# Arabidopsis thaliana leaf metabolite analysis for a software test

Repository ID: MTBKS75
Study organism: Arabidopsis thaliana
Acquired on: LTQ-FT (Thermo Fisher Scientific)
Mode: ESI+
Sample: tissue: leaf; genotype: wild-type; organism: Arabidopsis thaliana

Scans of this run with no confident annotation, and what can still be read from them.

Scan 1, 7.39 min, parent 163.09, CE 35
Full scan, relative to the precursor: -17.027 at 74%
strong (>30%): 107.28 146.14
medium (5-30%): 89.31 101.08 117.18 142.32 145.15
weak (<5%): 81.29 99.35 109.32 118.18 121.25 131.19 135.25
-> Best ion formula, uncertain: C6H15N2OS+. The call may need more than this one scan.

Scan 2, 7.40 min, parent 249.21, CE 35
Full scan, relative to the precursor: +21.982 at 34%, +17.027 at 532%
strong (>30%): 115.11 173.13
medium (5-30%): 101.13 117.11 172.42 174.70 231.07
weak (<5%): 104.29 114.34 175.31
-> Best ion formula, uncertain: C13H29O4+. The call may need more than this one scan.

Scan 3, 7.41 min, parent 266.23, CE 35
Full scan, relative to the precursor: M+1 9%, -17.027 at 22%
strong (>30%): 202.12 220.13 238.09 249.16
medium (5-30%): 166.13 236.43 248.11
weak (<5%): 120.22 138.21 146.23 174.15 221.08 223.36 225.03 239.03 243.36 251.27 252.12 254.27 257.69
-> Best ion formula, uncertain: C13H32NO4+. The call may need more than this one scan.

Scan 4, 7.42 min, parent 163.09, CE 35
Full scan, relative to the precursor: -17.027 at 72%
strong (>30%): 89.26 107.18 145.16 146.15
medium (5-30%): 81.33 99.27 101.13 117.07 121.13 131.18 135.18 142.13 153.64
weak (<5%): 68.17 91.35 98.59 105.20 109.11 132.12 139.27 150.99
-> Best ion formula, uncertain: C6H15N2OS+. The call may need more than this one scan.

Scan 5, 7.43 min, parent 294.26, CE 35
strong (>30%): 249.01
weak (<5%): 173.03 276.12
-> Best ion formula, uncertain: C15H36NO4+. The call may need more than this one scan.

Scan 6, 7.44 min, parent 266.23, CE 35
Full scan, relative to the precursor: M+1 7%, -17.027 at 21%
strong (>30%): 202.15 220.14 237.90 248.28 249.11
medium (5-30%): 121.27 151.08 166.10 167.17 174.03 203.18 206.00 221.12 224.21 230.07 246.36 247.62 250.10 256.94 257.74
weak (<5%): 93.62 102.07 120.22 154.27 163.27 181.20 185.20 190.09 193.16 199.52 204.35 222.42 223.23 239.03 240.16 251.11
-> Best ion formula, uncertain: C13H32NO4+. The call may need more than this one scan.

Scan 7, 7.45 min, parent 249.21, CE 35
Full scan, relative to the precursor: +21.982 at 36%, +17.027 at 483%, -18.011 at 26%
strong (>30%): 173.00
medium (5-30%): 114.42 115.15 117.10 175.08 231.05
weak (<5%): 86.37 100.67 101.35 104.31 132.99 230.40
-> Best ion formula, uncertain: C13H29O4+. The call may need more than this one scan.

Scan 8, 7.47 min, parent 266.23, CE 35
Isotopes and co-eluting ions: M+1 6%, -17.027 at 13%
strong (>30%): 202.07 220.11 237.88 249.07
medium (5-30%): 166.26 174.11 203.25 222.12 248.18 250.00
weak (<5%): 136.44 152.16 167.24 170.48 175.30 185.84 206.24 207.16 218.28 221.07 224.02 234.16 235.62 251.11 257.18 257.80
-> Best ion formula, uncertain: C13H32NO4+. The call may need more than this one scan.

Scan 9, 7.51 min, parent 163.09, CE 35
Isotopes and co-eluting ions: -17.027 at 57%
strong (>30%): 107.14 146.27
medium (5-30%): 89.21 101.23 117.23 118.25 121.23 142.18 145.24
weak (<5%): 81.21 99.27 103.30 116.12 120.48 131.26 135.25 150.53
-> Best ion formula, uncertain: C6H15N2OS+. The call may need more than this one scan.

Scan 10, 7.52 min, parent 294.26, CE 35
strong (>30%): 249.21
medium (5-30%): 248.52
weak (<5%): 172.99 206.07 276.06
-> Best ion formula, uncertain: C15H36NO4+. The call may need more than this one scan.

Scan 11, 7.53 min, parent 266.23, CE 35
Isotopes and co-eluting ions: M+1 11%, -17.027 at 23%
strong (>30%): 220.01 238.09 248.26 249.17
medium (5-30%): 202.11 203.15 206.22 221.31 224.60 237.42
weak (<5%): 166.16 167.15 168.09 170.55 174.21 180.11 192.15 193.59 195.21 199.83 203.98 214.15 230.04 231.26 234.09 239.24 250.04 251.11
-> Best ion formula, uncertain: C13H32NO4+. The call may need more than this one scan.

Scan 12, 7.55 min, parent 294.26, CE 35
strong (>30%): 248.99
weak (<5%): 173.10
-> Best ion formula, uncertain: C15H36NO4+. The call may need more than this one scan.

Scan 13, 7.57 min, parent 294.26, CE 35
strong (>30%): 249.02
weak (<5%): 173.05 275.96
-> Best ion formula, uncertain: C15H36NO4+. The call may need more than this one scan.

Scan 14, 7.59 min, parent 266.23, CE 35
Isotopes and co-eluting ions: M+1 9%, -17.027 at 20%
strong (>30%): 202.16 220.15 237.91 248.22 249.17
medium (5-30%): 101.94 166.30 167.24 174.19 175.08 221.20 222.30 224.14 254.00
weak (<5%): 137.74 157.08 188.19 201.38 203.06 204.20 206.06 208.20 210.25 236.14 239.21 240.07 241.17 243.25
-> Best ion formula, uncertain: C13H32NO4+. The call may need more than this one scan.

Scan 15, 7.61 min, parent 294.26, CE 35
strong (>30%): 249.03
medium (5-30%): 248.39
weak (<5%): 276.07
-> Best ion formula, uncertain: C15H36NO4+. The call may need more than this one scan.

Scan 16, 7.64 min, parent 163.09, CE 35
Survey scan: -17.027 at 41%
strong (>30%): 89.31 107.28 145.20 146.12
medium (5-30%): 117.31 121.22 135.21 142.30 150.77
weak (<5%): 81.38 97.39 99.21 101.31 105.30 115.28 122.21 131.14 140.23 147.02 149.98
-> Best ion formula, uncertain: C6H15N2OS+. The call may need more than this one scan.
